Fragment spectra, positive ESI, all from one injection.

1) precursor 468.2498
DOMINANT [>50%]	145.0284 [C9H5O2+]	147.0440 [C9H7O2+]	177.0545 [C10H9O3+]	468.2494 [C26H34N3O5+ precursor]
INTERMEDIATE [15-50%]	72.0807 [C4H10N+]	117.0333 [C8H5O+]	204.1015 [C12H14NO2+]	234.1123 [C13H16NO3+]	292.2019 [C16H26N3O2+]	322.2121 [C17H28N3O3+]
Annotation?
[M+H]+ of C26H33N3O5; a weak lead is COc1cc(C=CC(=O)N(CCCCN)CCCNC(=O)C=Cc2ccc(O)cc2)ccc1O or something close to it. tR 242 s.
Structure candidates for C26H33N3O5 [M+H]+, most likely first: COc1cc(C=CC(=O)N(CCCCN)CCCNC(=O)C=Cc2ccc(O)cc2)ccc1O 0.08; COc1cc(C=CC(=O)NCCCCNCCCNC(=O)C=Cc2ccc(O)cc2)ccc1O 0.07; COc1cc(C=CC(=O)NCCCN(CCCCN)C(=O)C=Cc2ccc(O)cc2)ccc1O 0.06; COc1cc(C=CC(=O)NCCCNCCCCNC(=O)C=Cc2ccc(O)cc2)ccc1O 0.06; not listed 0.73

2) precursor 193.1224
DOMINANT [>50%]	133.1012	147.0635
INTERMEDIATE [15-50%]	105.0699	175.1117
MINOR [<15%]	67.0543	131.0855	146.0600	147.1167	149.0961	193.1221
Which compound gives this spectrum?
Ion formula C12H17O2+; adduct and structure open. tR 227 s.

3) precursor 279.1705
DOMINANT [>50%]	86.0964 [C5H12N+]
INTERMEDIATE [15-50%]	120.0808 [C8H10N+]
MINOR [<15%]	69.0699 [C5H9+]	166.0862 [C9H12NO2+]	279.1697 [C15H23N2O3+ precursor]
Annotation?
[M+H]+ of C15H22N2O3; a weak lead is H-Leu-Phe-OH, CC(C)CC(N)C(=O)NC(Cc1ccccc1)C(=O)O or something close to it. Class: Carboxylic acids and derivatives. tR 232 s.
Structure candidates for C15H22N2O3 [M+H]+, most likely first: H-Leu-Phe-OH, CC(C)CC(N)C(=O)NC(Cc1ccccc1)C(=O)O 0.52; H-Ile-Phe, CCC(C)C(N)C(=O)NC(Cc1ccccc1)C(=O)O 0.06; not listed 0.42

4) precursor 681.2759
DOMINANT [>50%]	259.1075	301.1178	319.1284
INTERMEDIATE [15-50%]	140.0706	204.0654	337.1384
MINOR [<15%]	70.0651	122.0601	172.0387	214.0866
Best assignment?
By mass alone: 140.0706 C7H10NO2+, 122.0601 C7H8NO+, 70.0651 C4H8N+. Ranked ion formulas (unconfirmed): C34H41N4O11+ (100% of fragment height). tR 238 s.

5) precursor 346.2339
DOMINANT [>50%]	86.0963 [C5H12N+]	187.1441 [C9H19N2O2+]
INTERMEDIATE [15-50%]	74.0600 [C3H8NO+]	101.0709 [C4H9N2O+]	215.1389 [C10H19N2O3+]
MINOR [<15%]	56.0497 [C3H6N+]	84.0443 [C4H6NO+]	142.1226 [C8H16NO+]	143.1178 [C7H15N2O+]	233.1499 [C10H21N2O4+]
Identity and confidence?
[M+H]+ of C16H31N3O5; a weak lead is Thr-Leu-Ile, CCC(C)C(NC(=O)C(CC(C)C)NC(=O)C(N)C(C)O)C(=O)O or something close to it. Class: Polypeptides. tR 242 s.
Structure candidates for C16H31N3O5 [M+H]+, most likely first: Thr-Ile-Ile, CCC(C)C(NC(=O)C(NC(=O)C(N)C(C)O)C(C)CC)C(=O)O 0.13; Thr-Ile-Leu, CCC(C)C(NC(=O)C(N)C(C)O)C(=O)NC(CC(C)C)C(=O)O 0.07; Thr-Leu-Ile, CCC(C)C(NC(=O)C(CC(C)C)NC(=O)C(N)C(C)O)C(=O)O 0.05; not listed 0.75

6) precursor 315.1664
DOMINANT [>50%]	114.0661 [C4H8N3O+]
INTERMEDIATE [15-50%]	203.1277 [C10H19O4+]
MINOR [<15%]	69.0699 [C5H9+]	81.0698 [C6H9+]	93.0698 [C7H9+]	121.1011 [C9H13+]	139.1117 [C9H15O+]	166.0611 [C7H8N3O2+]	259.1900	315.1660 [C13H23N4O5+ precursor]
What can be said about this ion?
Ion formula probably C13H23N4O5+. This spectrum alone may not be enough to confirm it. tR 221 s.

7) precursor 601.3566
DOMINANT [>50%]	70.0651 [C4H8N+]	213.1232 [C10H17N2O3+]
INTERMEDIATE [15-50%]	72.0807 [C4H10N+]	74.0599 [C3H8NO+]	116.0706 [C5H10NO2+]
MINOR [<15%]	84.0807 [C5H10N+]	86.0964 [C5H12N+]	167.0815 [C8H11N2O2+]	209.0921 [C10H13N2O3+]	344.1803
Which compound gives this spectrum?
Ion formula probably C27H49N6O9+. tR 222 s.

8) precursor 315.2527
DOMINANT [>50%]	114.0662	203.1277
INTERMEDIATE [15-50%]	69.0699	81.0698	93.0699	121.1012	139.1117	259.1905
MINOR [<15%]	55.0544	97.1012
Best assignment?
Mass differences fit C4H8 to 259.1905. By mass alone: 139.1117 C9H15O+, 114.0662 C4H8N3O+, 97.1012 C7H13+, 93.0699 C7H9+, 81.0698 C6H9+, 69.0699 C5H9+, 55.0544 C4H7+. tR 224 s.

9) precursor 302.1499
DOMINANT [>50%]	70.0651 [C4H8N+]	159.0917 [C10H11N2+]	285.1232 [C16H17N2O3+ loss of NH3]
INTERMEDIATE [15-50%]	72.0808 [C4H10N+]	86.0964 [C5H12N+]	116.0705 [C5H10NO2+]	130.0652 [C9H8N+]	132.0808 [C9H10N+]	156.1018 [C8H14NO2+]	170.0600 [C11H8NO+]
What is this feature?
[M+H]+ of C16H19N3O3; probably trp-pro, NC(Cc1c[nH]c2ccccc12)C(=O)N1CCCC1C(=O)O or a near isomer. Class: Carboxylic acids and derivatives. tR 228 s.
Structure candidates for C16H19N3O3 [M+H]+, most likely first: trp-pro, NC(Cc1c[nH]c2ccccc12)C(=O)N1CCCC1C(=O)O 0.78; not listed 0.22

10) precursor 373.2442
DOMINANT [>50%]	86.0963 [C5H12N+]
INTERMEDIATE [15-50%]	83.0603 [C4H7N2+]	84.0443 [C4H6NO+]	132.1019 [C6H14NO2+]	196.1444 [C10H18N3O+]	197.1285 [C10H17N2O2+]	242.1494 [C11H20N3O3+]	355.2334 [C17H31N4O4+ loss of H2O]
MINOR [<15%]	214.1544 [C10H20N3O2+]	224.1387 [C11H18N3O2+]
Best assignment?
[M+H]+ of C17H32N4O5; a weak lead is Gln-Leu-Ile, CCC(C)C(NC(=O)C(CC(C)C)NC(=O)C(N)CCC(N)=O)C(=O)O or something close to it. tR 239 s.
Structure candidates for C17H32N4O5 [M+H]+, most likely first: Gln-Ile-Leu, CCC(C)C(NC(=O)C(N)CCC(N)=O)C(=O)NC(CC(C)C)C(=O)O 0.08; Gln-Leu-Ile, CCC(C)C(NC(=O)C(CC(C)C)NC(=O)C(N)CCC(N)=O)C(=O)O 0.05; Gln-Leu-Leu, CC(C)CC(NC(=O)C(CC(C)C)NC(=O)C(N)CCC(N)=O)C(=O)O 0.05; not listed 0.82

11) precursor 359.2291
DOMINANT [>50%]	86.0964 [C5H12N+]	200.1394 [C9H18N3O2+]
INTERMEDIATE [15-50%]	141.1023 [C7H13N2O+]	155.1176 [C8H15N2O+]	228.1346 [C10H18N3O3+]
MINOR [<15%]	69.0698 [C5H9+]	70.0651 [C4H8N+]	87.0552 [C3H7N2O+]	132.1020 [C6H14NO2+]	183.1129 [C9H15N2O2+]
Annotation?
[M+H]+ of C16H30N4O5; a weak lead is Asn-Leu-Ile, CCC(C)C(NC(=O)C(CC(C)C)NC(=O)C(N)CC(N)=O)C(=O)O or something close to it. Class: Polypeptides. tR 237 s.
Structure candidates for C16H30N4O5 [M+H]+, most likely first: Asn-Ile-Ile, CCC(C)C(NC(=O)C(NC(=O)C(N)CC(N)=O)C(C)CC)C(=O)O 0.10; Asn-Ile-Leu, CCC(C)C(NC(=O)C(N)CC(N)=O)C(=O)NC(CC(C)C)C(=O)O 0.04; Asn-Leu-Ile, CCC(C)C(NC(=O)C(CC(C)C)NC(=O)C(N)CC(N)=O)C(=O)O 0.04; not listed 0.82

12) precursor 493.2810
DOMINANT [>50%]	493.2809 [C28H37N4O4+ precursor]
INTERMEDIATE [15-50%]	119.0492 [C8H7O+]	120.0570 [C8H8O+•]	155.1178 [C8H15N2O+]	251.0701 [C16H11O3+]	265.0858 [C17H13O3+]
MINOR [<15%]	84.0807 [C5H10N+]	98.0964 [C6H12N+]	100.0757 [C5H10NO+]	112.1122 [C7H14N+]
Which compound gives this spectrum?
Ion C28H37N4O4+, likely [M+H]+ of C28H36N4O4; structure open. tR 228 s.
Structure candidates for C28H36N4O4 [M+H]+, most likely first: O=C1C2c3cc(ccc3OC2c2ccc(O)cc2)C2CC(O)=NCCCN1CCCCNCCCN2 0.24; O=C1CC2NCCCNCCCCN(CCCN1)C(=O)C=Cc1ccc(O)c(c1)Oc1ccc2cc1 0.20; O=C1CC2NCCCNCCCCN(CCCN1)C(=O)C1c3c(cccc32)OC1c1ccc(O)cc1 0.06; O=C1CC2NCCCCNCCCN(CCCN1)C(=O)C1c3cc2ccc3OC1c1ccc(O)cc1 0.03; not listed 0.47

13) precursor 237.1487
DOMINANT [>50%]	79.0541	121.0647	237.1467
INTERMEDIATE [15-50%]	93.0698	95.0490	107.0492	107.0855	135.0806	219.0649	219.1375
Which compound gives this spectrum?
Mass differences fit H2O to 219.1375. By mass alone: 135.0806 C9H11O+, 121.0647 C8H9O+, 107.0855 C8H11+, 107.0492 C7H7O+, 95.0490 C6H7O+, 93.0698 C7H9+, 79.0541 C6H7+. tR 220 s.

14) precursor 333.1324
DOMINANT [>50%]	123.0440 [C7H7O2+]	149.0597 [C9H9O2+]	297.1119 [C18H17O4+ loss of 2 H2O]
INTERMEDIATE [15-50%]	72.0807	145.0649 [C10H9O+]	161.0596 [C10H9O2+]	173.1285	187.0753 [C12H11O2+]	205.0854 [C12H13O3+]	279.1013 [C18H15O3+ loss of 3 H2O]
What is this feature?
Ion formula probably C18H21O6+. A better scan would help confirm this. tR 225 s.

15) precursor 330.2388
DOMINANT [>50%]	72.0807 [C4H10N+]
INTERMEDIATE [15-50%]	86.0963 [C5H12N+]	171.1491 [C9H19N2O+]	199.1442 [C10H19N2O2+]
MINOR [<15%]	55.0545 [C4H7+]	70.0650 [C4H8N+]	141.0653 [C6H9N2O2+]	185.1641 [C10H21N2O+]	213.1600 [C11H21N2O2+]	312.1920
Identity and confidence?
Ion C16H32N3O4+, likely [M+H]+ of C16H31N3O4; structure open. tR 237 s.
Structure candidates for C16H31N3O4 [M+H]+, most likely first: Val-Val-Leu, CC(C)CC(NC(=O)C(NC(=O)C(N)C(C)C)C(C)C)C(=O)O 0.29; Val-Val-Ile, CCC(C)C(NC(=O)C(NC(=O)C(N)C(C)C)C(C)C)C(=O)O 0.18; not listed 0.53

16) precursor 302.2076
DOMINANT [>50%]	159.0916 [C10H11N2+]
INTERMEDIATE [15-50%]	70.0651 [C4H8N+]	72.0807 [C4H10N+]	86.0963 [C5H12N+]	114.0550 [C5H8NO2+]	116.0705 [C5H10NO2+]	132.0808 [C9H10N+]	143.1179 [C7H15N2O+]	170.0600	285.1230
Identity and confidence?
Ion C14H28N3O4+, likely [M+H]+ of C14H27N3O4; structure open. tR 224 s.

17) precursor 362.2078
DOMINANT [>50%]	70.0651 [C4H8N+]	120.0808 [C8H10N+]
INTERMEDIATE [15-50%]	72.0807 [C4H10N+]	86.0963 [C5H12N+]	116.0707 [C5H10NO2+]	215.1395 [C10H19N2O3+]	247.1443 [C14H19N2O2+]	263.1393 [C14H19N2O3+ loss of C5H9NO]	362.2060 [C19H28N3O4+ precursor]
MINOR [<15%]	104.0527
Annotation?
Ion C19H28N3O4+, likely [M+H]+ of C19H27N3O4; structure open. tR 241 s.
Structure candidates for C19H27N3O4 [M+H]+, most likely first: Pro-Phe-Val, CC(C)C(NC(=O)C(Cc1ccccc1)NC(=O)C1CCCN1)C(=O)O 0.09; Phe-Pro-Val, CC(C)C(NC(=O)C1CCCN1C(=O)C(N)Cc1ccccc1)C(=O)O 0.03; not listed 0.88

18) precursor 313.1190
DOMINANT [>50%]	126.0549 [C6H8NO2+]	313.1178 [C17H17N2O4+ precursor]
INTERMEDIATE [15-50%]	130.0649 [C9H8N+]	138.0549 [C7H8NO2+]	146.0601 [C9H8NO+]	184.0604 [C8H10NO4+]	188.0706 [C11H10NO2+]
MINOR [<15%]	118.0650 [C8H8N+]	136.0390 [C7H6NO2+]	170.0601 [C11H8NO+]
What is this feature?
Tentatively Calipyridone C, Cc1cc(O)cc(=O)n1C(Cc1c[nH]c2ccccc12)C(=O)O (C17H16N2O4, [M+H]+). tR 234 s.
Structure candidates for C17H16N2O4 [M+H]+, most likely first: Calipyridone C, Cc1cc(O)cc(=O)n1C(Cc1c[nH]c2ccccc12)C(=O)O 0.53; not listed 0.47

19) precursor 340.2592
DOMINANT [>50%]	70.0651 [C4H8N+]	96.0808 [C6H10N+]	114.0913 [C6H12NO+]	322.2486 [C18H32N3O2+ loss of H2O]	340.2591 [C18H34N3O3+ precursor]
INTERMEDIATE [15-50%]	69.0698 [C5H9+]	98.0600 [C5H8NO+]	113.1074 [C6H13N2+]	126.0549 [C6H8NO2+]	209.1648 [C12H21N2O+]
Best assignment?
Tentatively O=C1CCCCCNC(=O)CCCCCNC(=O)CCCCCN1 (C18H33N3O3, [M+H]+). Class: Lactams. tR 232 s.
Structure candidates for C18H33N3O3 [M+H]+, most likely first: O=C1CCCCCNC(=O)CCCCCNC(=O)CCCCCN1 0.70; not listed 0.30

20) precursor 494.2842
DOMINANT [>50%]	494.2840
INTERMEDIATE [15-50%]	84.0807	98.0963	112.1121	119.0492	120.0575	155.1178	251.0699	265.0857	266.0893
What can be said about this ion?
Ion C28H37N4O4+, likely [M+H]+ of C28H36N4O4; structure open. The selected precursor is its M+1 isotope peak. tR 228 s.

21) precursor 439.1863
DOMINANT [>50%]	201.0534	256.0602 [C14H10NO4+]	439.1869 [C24H27N2O6+ precursor]
INTERMEDIATE [15-50%]	70.0651 [C4H8N+]	72.0807 [C4H10N+]	86.0964 [C5H12N+]	147.0440 [C9H7O2+]	204.1018 [C12H14NO2+]	323.0913 [C19H15O5+]	422.1591 [C24H24NO6+ loss of NH3]
What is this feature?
Ion C24H27N2O6+, likely [M+H]+ of C24H26N2O6; structure open. A better scan would help confirm this. tR 240 s.

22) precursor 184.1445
DOMINANT [>50%]	114.1277 [C7H16N+ loss of C2H2N2O]	184.1445 [C9H18N3O+ precursor]
MINOR [<15%]	55.0544 [C4H7+]	83.0854 [C6H11+]	100.1119 [C6H14N+ loss of C3H4N2O]	124.0756 [C7H10NO+ loss of C2H8N2]	138.0914 [C8H12NO+ loss of CH6N2]	156.1497 [C8H18N3+ loss of CO]
Annotation?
Ion C9H18N3O+, likely [M+H]+ of C9H17N3O; structure open. Class: Carboxylic acids and derivatives. tR 234 s.
Structure candidates for C9H17N3O [M+H]+, most likely first: CCCCCC1C(=O)N=C(N)N1C (in silico) 0.16; not listed 0.84

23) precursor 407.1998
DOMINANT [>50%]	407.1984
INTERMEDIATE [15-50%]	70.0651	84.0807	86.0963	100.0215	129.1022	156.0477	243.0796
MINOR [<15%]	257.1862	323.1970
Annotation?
Ranked ion formulas (unconfirmed): C21H31N2O4S+ (96% of fragment height). If right, neutral C21H30N2O4S, [M+H]+. If C21H31N2O4S+: fragments: 323.1970 C17H27N2O4+, 257.1862 C13H25N2O3+, 243.0796 C10H15N2O3S+, 156.0477 C7H10NOS+, 129.1022 C6H13N2O+, 100.0215 C4H6NS+, 86.0963 C5H12N+, 84.0807 C5H10N+, 70.0651 C4H8N+. tR 224 s.

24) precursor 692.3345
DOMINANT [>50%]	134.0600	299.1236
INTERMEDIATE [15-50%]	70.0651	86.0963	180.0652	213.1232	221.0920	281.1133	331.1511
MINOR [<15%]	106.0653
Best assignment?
Ion C30H52N5O11S+, likely [M+H]+ of C30H51N5O11S; structure open. The selected precursor is its M+2 isotope peak. tR 231 s.

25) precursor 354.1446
DOMINANT [>50%]	130.0652 [C9H8N+]	150.0550 [C8H8NO2+]	152.0705 [C8H10NO2+]	354.1446 [C19H20N3O4+ precursor]
INTERMEDIATE [15-50%]	134.0600 [C8H8NO+]	163.0864 [C9H11N2O+]	225.0872 [C10H13N2O4+]	275.1184 [C18H15N2O+ loss of CH5NO3]	281.1288 [C17H17N2O2+ loss of C2H3NO2]	310.1538 [C18H20N3O2+ loss of CO2]
Identity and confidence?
Ion C19H20N3O4+, likely [M+H]+ of C19H19N3O4; structure open. tR 230 s.
Structure candidates for C19H19N3O4 [M+H]+, most likely first: Cc1ncc(CO)c(C2NC(C(=O)O)Cc3c2[nH]c2ccccc32)c1O 0.46; Cc1ncc(CO)c(C=NC(Cc2c[nH]c3ccccc23)C(=O)O)c1O 0.09; O=C(O)C1=CC(=CC=NC(Cc2c[nH]c3ccccc23)C(=O)O)CCN1 0.03; not listed 0.42

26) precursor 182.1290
DOMINANT [>50%]	182.1288 [C9H16N3O+ precursor]
INTERMEDIATE [15-50%]	126.0661 [C5H8N3O+ loss of C4H8]	139.0739 [C6H9N3O+•]
MINOR [<15%]	70.0650 [C4H8N+]	112.1120 [C7H14N+ loss of C2H2N2O]	124.0505 [C5H6N3O+ loss of C4H10]	136.0757 [C8H10NO+ loss of CH6N2]	140.0815 [C6H10N3O+ loss of C3H6]	153.0895	164.0706
What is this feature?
Ion C9H16N3O+, likely [M+H]+ of C9H15N3O; structure open. tR 239 s.

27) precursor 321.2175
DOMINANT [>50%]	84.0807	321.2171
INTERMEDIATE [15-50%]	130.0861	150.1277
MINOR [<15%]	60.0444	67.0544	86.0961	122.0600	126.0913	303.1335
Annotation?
By mass alone: 150.1277 C10H16N+, 130.0861 C6H12NO2+, 126.0913 C7H12NO+, 122.0600 C7H8NO+, 86.0961 C5H12N+, 84.0807 C5H10N+, 67.0544 C5H7+, 60.0444 C2H6NO+. Commonly read as 86.0961 (leucine or isoleucine immonium), 84.0807 (lysine or pipecolate immonium), though other structures fit. Ranked ion formulas (unconfirmed): C18H29N2O3+ (96% of fragment height). tR 238 s.

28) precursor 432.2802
DOMINANT [>50%]	89.0596 [C4H9O2+ (*CCOCCO)]	133.0859 [C6H13O3+ (*CCOCCOCCO)]
INTERMEDIATE [15-50%]	177.1120 [C8H17O4+ (*CCOCCOCCOCCO)]	415.2533 [C18H39O10+ loss of NH3]
MINOR [<15%]	70.0651	86.0964	87.0441 [C4H7O2+]	107.0702	221.1391	371.2285
Annotation?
[M+NH4]+ of C18H38O10, probably Nonaethylene glycol, OCCOCCOCCOCCOCCOCCOCCOCCOCCO. Class: Organooxygen compounds. tR 237 s.
Structure candidates for C18H38O10 [M+NH4]+, most likely first: Nonaethylene glycol, OCCOCCOCCOCCOCCOCCOCCOCCOCCO 0.88; not listed 0.12

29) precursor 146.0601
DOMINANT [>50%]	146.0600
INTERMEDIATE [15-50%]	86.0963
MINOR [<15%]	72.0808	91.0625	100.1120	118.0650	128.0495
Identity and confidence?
Ion formula C9H8NO+; adduct and structure open. tR 223 s.

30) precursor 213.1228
DOMINANT [>50%]	70.0651 [C4H8N+]
INTERMEDIATE [15-50%]	116.0705 [C5H10NO2+ loss of C5H7NO]	213.1237 [C10H17N2O3+ precursor]
MINOR [<15%]	72.0807 [C4H10N+]	86.0963 [C5H12N+]	88.0756 [C4H10NO+]	99.0439	167.1543
Identity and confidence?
[M+H]+ of C10H16N2O3; a weak lead is Pro-Pro, O=C(O)C1CCCN1C(=O)C1CCCN1 or something close to it. Class: Carboxylic acids and derivatives. tR 224 s.
Structure candidates for C10H16N2O3 [M+H]+, most likely first: Pro-Pro, O=C(O)C1CCCN1C(=O)C1CCCN1 0.57; not listed 0.43

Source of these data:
Sample origin: Mus musculus
Instrument: Q Exactive
Study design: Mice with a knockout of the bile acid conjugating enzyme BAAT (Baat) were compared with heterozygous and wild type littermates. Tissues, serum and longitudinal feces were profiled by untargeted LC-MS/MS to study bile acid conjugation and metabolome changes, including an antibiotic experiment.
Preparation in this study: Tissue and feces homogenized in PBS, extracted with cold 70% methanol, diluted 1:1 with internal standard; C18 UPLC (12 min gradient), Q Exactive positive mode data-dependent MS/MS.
Material: feces
Genotype: Baat knockout
Extract: 70% methanol
Study: BAAT knockout mouse metabolome
Keywords: Mouse, bile acid, BAAT
